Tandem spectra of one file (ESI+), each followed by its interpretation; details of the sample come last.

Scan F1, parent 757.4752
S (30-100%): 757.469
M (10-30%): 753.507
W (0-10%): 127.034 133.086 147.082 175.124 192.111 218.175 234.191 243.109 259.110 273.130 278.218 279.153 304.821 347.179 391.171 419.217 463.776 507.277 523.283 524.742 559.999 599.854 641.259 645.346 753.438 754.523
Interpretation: Tentative composition C38H70NaO13+. This ion alone may not settle the call. Observed at 8.6 min.

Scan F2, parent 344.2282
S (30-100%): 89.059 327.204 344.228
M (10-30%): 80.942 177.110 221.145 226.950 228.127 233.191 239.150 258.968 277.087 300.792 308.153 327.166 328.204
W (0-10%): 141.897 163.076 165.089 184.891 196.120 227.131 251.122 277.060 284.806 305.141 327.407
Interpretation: Composition C14H34NO8+; not identified further. A better scan would help confirm this. Observed at 12.1 min.

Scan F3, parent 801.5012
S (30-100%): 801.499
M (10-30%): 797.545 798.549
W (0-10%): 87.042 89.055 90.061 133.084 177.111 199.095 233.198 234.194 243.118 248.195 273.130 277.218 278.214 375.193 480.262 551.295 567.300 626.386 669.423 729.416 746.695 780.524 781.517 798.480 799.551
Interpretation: Tentative composition C40H74NaO14+. This ion alone may not settle the call. Observed at 13.1 min.

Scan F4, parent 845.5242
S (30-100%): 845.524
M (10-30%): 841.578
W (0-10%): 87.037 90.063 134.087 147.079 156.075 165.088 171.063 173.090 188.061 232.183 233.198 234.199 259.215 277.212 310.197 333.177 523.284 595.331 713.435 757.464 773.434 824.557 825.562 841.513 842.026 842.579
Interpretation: Tentative composition C42H78NaO15+. This ion alone may not settle the call. Observed at 13.3 min.

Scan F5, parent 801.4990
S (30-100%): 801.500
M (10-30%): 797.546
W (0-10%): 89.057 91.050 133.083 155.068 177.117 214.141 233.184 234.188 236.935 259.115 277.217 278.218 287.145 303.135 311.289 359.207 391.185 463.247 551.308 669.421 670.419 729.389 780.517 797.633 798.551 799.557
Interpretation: Tentative composition C40H74NaO14+. This ion alone may not settle the call. Observed at 14.3 min.

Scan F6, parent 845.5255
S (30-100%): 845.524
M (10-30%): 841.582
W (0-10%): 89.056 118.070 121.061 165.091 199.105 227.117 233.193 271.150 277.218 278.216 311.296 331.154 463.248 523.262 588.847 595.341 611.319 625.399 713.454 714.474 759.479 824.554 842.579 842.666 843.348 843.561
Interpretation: Composition C42H78NaO15+; not identified further. This ion alone may not settle the call. Observed at 14.4 min.

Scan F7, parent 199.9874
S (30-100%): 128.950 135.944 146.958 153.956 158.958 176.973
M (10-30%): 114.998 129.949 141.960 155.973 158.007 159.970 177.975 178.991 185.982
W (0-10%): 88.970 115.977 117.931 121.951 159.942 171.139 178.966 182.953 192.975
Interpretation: Likely inorganic or metal-containing ion. Observed at 14.9 min.

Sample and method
Instrument: maXis 4G
Run type: blank
Title: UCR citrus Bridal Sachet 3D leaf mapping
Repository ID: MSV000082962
